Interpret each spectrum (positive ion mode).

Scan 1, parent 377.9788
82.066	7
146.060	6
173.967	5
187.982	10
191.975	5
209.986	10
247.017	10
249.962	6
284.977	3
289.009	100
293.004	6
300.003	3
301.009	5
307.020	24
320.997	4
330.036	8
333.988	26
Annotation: By mass alone: 146.060 C9H8NO+, 82.066 C5H8N+. Elutes at 949 s.

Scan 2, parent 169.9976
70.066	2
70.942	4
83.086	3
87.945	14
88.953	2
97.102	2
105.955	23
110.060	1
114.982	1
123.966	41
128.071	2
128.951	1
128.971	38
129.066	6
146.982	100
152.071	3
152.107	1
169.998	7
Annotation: Likely inorganic or metal-containing ion. Elutes at 957 s.

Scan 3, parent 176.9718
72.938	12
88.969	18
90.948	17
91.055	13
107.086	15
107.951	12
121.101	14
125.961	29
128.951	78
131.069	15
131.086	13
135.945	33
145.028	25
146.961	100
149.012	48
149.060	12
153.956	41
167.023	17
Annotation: Likely iron adduct ion: FeC4H6N2ONa+. Elutes at 953 s.

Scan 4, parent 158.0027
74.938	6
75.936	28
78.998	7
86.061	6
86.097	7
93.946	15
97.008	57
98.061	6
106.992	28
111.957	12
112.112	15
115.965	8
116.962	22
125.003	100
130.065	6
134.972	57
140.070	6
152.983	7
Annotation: No annotation. Elutes at 954 s.

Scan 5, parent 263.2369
79.055	13	C6H7+ (loss of C12H24O)
81.070	81	C6H9+ (loss of C12H22O)
91.055	17	C7H7+ (loss of C11H24O)
93.070	23	C7H9+ (loss of C11H22O)
95.086	66	C7H11+ (loss of C11H20O)
105.070	20	C8H9+ (loss of C10H22O)
107.086	23	C8H11+ (loss of C10H20O)
109.102	45	C8H13+ (loss of C10H18O)
119.086	23	C9H11+ (loss of C9H20O)
121.101	27	C9H13+ (loss of C9H18O)
123.117	29	C9H15+ (loss of C9H16O)
133.101	28	C10H13+ (loss of C8H18O)
135.117	13	C10H15+ (loss of C8H16O)
147.116	21	C11H15+ (loss of C7H16O)
149.133	16	C11H17+ (loss of C7H14O)
161.133	21	C12H17+ (loss of C6H14O)
245.226	76	C18H29+ (loss of H2O)
263.237	100	C18H31O+ (precursor)
Annotation: Tentatively the lipid FA 18:2 (C18H32O2, [M+H-H2O]+). Elutes at 945 s.

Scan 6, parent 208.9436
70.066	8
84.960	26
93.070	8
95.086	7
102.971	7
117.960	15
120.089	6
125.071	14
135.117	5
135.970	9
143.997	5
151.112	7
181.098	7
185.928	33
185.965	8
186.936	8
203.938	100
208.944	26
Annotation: Unknown. Elutes at 957 s.

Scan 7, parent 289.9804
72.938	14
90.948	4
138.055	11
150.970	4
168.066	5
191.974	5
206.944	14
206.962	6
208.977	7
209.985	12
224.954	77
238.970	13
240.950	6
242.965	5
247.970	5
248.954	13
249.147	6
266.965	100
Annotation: Likely inorganic or metal-containing ion. Elutes at 956 s.

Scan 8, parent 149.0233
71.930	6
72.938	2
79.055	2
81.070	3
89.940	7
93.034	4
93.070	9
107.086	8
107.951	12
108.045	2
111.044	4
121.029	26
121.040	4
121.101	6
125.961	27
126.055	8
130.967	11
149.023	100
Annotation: Likely inorganic or metal-containing ion. Elutes at 944 s.

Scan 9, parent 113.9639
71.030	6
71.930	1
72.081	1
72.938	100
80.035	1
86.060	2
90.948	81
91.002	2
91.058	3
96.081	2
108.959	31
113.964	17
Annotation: Likely iron adduct ion: FeC2H4NO+. Elutes at 960 s.

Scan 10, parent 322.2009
79.055	4	C6H7+
86.097	16	C5H12N+
91.055	12	C7H7+
93.070	8	C7H9+
105.070	6	C8H9+
107.050	4
107.086	6	C8H11+
117.070	13	C9H9+
119.086	53	C9H11+
121.065	3
121.101	9	C9H13+
135.117	8	C10H15+ (loss of C8H13NO4)
145.101	49	C11H13+ (loss of C7H15NO4)
147.117	7	C11H15+ (loss of C7H13NO4)
163.112	67	C11H15O+ (loss of C7H13NO3)
191.107	100	C12H15O2+ (loss of C6H13NO2)
276.196	6	C17H26NO2+ (loss of CH2O2)
322.202	6	C18H28NO4+ (precursor)
Annotation: [M+H]+ of C18H27NO4; probably CFA-L-isoleucine, CCC1C=C(C(=O)NC(C(=O)O)C(C)CC)C2CCC(=O)C2C1 or a near isomer. Class: Carboxylic acids and derivatives. Elutes at 961 s.
Candidates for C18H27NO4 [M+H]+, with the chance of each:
  CFA-L-isoleucine, CCC1C=C(C(=O)NC(C(=O)O)C(C)CC)C2CCC(=O)C2C1 44%
  none of these 56%

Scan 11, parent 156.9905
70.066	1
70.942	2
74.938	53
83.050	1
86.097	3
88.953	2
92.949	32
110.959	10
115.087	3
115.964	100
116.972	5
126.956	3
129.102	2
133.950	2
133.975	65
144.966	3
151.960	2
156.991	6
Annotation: Likely inorganic or metal-containing ion. Elutes at 952 s.

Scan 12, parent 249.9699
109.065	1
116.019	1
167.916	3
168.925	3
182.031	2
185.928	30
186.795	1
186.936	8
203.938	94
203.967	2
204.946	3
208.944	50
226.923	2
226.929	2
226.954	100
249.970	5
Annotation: Likely inorganic or metal-containing ion. Elutes at 954 s.

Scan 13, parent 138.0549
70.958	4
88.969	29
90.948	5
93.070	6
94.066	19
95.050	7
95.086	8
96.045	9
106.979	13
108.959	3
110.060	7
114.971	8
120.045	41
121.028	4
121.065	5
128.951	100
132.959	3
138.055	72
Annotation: Composition C7H8NO2+; not identified further. Elutes at 947 s.

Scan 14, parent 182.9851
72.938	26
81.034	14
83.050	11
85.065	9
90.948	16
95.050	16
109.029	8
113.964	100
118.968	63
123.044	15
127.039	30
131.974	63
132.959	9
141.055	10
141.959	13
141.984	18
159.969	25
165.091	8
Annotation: Likely inorganic or metal-containing ion. Elutes at 946 s.

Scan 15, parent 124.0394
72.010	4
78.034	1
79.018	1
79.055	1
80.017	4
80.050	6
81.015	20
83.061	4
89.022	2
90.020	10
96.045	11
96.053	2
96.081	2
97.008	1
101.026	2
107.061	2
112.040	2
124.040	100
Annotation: Ion C6H6NO2+, likely [M+H]+ of C6H5NO2; structure open. Elutes at 946 s.

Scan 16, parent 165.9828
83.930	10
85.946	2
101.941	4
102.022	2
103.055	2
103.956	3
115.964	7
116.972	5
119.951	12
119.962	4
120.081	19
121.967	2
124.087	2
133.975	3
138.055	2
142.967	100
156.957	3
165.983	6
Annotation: Likely chromium adduct ion: CrC4H6N2O2+. Elutes at 950 s.

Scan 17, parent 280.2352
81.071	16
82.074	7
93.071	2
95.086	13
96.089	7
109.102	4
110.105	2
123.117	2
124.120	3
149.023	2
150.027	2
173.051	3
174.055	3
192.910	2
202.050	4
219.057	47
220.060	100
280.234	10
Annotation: Unassigned. Elutes at 945 s.

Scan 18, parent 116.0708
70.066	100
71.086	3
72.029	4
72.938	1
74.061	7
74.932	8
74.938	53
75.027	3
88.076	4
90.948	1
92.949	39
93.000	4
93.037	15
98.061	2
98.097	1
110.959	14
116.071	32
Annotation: Proline, O=C(O)C1CCCN1; C5H9NO2, [M+H]+. No standard was run. Elutes at 955 s.

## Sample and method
MS platform: Q Exactive
Run type: medium control
Extract: ethyl acetate
Medium: OBA agar
Data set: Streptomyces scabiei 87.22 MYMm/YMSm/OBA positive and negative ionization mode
Tags: plant pathogen Streptomyces scabiei
